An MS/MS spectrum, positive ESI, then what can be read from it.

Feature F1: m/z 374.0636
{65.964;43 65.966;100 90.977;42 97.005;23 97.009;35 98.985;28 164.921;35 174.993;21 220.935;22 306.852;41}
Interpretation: Reads as inorganic or metal-containing ion. A better scan would help confirm this. It comes off at 2095 s. Energy setting: 27.5.

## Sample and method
Species: Homo sapiens
MS platform: Thermo Q Exactive Orbitrap
Sample: method: ACN phase; reversed phase C18; positive mode; extract: ACN phase; strain: TERT-hWA; treatment: adipogenic differentiation cocktail; time: day 12; material: Adipocyte spheroids
Dataset: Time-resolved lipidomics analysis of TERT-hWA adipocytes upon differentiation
